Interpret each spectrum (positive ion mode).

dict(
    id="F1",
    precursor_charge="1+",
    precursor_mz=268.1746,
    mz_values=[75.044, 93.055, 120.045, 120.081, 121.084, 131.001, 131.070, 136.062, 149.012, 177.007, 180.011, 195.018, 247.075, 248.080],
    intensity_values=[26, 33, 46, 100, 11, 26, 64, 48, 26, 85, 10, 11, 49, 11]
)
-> Best ion formula, uncertain: C11H26NO6+. This spectrum alone may not be enough to confirm it. Elutes at 133 s.

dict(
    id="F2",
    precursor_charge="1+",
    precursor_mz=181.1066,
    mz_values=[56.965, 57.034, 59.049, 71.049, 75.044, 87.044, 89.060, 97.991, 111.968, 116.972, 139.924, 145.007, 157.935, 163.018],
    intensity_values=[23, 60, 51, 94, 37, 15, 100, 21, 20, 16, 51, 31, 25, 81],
    annotation=["", "C3H5O+", "C3H7O+", "C4H7O+", "C3H7O2+", "C4H7O2+ (loss of C3H10O3)", "C4H9O2+ (loss of C3H8O3)", "", "", "", "", "", "", ""]
)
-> Likely formula C7H16O5 ([M+H]+, ion C7H17O5+). A better scan would help confirm this. Confidence 0.79. Elutes at 133 s.

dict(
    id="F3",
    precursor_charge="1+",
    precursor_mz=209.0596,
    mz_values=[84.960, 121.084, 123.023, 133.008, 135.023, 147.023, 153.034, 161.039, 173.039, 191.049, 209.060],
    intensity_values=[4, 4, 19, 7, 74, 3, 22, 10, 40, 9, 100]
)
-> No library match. Tentative formulas, best first: C14H9O2+ 0.86. Precursor loses H2O to 191.049, 2 H2O to 173.039. Elutes at 134 s.

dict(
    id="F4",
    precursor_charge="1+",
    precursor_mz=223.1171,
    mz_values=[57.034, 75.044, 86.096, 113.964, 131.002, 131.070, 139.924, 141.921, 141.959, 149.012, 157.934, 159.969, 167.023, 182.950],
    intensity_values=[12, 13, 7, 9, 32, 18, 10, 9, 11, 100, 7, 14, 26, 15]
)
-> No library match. No confident formula. Small ions: 131.070 C6H11O3+, 86.096 C5H12N+, 75.044 C3H7O2+, 57.034 C3H5O+. Elutes at 135 s.

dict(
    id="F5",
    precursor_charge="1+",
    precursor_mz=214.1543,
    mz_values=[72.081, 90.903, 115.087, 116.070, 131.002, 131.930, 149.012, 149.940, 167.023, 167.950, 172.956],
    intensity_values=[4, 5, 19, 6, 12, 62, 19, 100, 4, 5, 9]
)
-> Best ion formula, uncertain: C10H20N3O2+. Another ion of the same compound would help confirm this. Some main peaks are unassigned, so the spectrum may be mixed. Elutes at 136 s.

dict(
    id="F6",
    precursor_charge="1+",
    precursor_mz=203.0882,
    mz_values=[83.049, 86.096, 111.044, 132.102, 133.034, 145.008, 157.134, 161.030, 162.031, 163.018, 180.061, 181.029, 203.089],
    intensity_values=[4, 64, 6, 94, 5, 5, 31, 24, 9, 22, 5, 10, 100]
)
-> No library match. No confident formula. Elutes at 137 s.

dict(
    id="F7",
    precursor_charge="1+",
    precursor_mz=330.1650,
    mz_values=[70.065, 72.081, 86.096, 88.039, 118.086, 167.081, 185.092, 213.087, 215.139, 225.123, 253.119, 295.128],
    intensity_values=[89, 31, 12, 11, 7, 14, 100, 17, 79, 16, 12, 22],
    annotation=["C4H8N+", "C4H10N+", "C5H12N+", "C3H6NO2+", "C5H12NO2+", "C8H11N2O2+", "C8H13N2O3+", "C9H13N2O4+", "C10H19N2O3+", "C11H17N2O3+", "C12H17N2O4+ (loss of C2H7NO2)", "C14H19N2O5+ (loss of H2O + NH3)"]
)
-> [M+H]+ of C14H23N3O6; a weak lead is Asp-Pro-Val, CC(C)C(NC(=O)C1CCCN1C(=O)C(N)CC(=O)O)C(=O)O or something close to it. Confidence 0.67. Elutes at 139 s.
Structure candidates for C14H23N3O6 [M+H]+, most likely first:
- Asp-Pro-Val, CC(C)C(NC(=O)C1CCCN1C(=O)C(N)CC(=O)O)C(=O)O (67%)
- other (33%)

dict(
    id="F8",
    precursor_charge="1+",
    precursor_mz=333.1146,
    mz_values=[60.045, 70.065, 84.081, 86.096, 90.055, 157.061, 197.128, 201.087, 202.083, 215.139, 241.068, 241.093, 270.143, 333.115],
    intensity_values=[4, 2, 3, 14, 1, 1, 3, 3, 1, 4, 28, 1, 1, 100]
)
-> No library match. No confident formula. Small ions: 86.096 C5H12N+, 84.081 C5H10N+, 70.065 C4H8N+, 60.045 C2H6NO+. Often a marker: 86.096 (leucine or isoleucine immonium); isomers are possible. Elutes at 141 s.

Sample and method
Species: Nasua nasua
Instrument: Q Exactive
Preparation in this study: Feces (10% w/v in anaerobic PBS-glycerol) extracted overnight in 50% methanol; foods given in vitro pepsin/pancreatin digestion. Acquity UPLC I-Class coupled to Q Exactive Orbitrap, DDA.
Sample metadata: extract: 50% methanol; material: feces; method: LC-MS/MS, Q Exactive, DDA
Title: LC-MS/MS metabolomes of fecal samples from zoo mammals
